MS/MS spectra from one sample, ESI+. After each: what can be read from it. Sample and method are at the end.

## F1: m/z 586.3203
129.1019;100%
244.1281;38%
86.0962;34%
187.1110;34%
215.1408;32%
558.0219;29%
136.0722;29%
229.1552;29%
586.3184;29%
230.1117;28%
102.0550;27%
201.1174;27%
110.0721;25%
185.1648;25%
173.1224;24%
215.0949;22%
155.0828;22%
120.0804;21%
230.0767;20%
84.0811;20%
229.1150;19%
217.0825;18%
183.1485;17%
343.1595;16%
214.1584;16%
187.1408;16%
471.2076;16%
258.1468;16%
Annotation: By mass alone: 120.0804 C8H10N+, 102.0550 C4H8NO2+, 86.0962 C5H12N+, 84.0811 C5H10N+. No confident formula. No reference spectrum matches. Retention 226 s.

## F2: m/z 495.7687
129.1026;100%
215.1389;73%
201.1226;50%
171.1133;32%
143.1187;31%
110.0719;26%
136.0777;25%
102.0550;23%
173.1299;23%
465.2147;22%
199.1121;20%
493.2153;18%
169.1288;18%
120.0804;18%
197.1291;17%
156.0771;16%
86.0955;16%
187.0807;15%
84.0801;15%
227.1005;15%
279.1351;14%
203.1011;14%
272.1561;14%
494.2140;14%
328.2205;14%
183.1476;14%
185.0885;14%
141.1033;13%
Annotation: By mass alone: 143.1187 C7H15N2O+, 129.1026 C6H13N2O+, 120.0804 C8H10N+, 102.0550 C4H8NO2+, 86.0955 C5H12N+, 84.0801 C5H10N+. No confident formula. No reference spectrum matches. Retention 227 s.

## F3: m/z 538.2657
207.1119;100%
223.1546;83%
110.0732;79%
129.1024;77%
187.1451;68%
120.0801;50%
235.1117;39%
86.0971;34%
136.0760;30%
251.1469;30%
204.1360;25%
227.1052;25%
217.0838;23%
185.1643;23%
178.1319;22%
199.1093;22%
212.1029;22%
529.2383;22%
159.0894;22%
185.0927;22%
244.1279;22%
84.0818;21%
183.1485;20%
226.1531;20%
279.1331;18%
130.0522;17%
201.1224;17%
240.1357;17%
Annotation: By mass alone: 136.0760 C8H10NO+, 129.1024 C6H13N2O+, 120.0801 C8H10N+, 86.0971 C5H12N+. No confident formula. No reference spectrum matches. Retention 230 s.

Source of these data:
Source: Mus musculus
MS platform: maXis
Sample: background: antibiotic treated (ampicillin, vancomycin, neomycin, metronidazole); extract: methanol-water (7:3); material: stomach; method: C18 reverse phase, ESI positive, maXis Impact HD; health: healthy; treatment: gavage of Tyrosocholic acid
Data set: Antibiotic Mice All Tissue
Keywords: Antibiotics, Bile Acids, Mice tissue
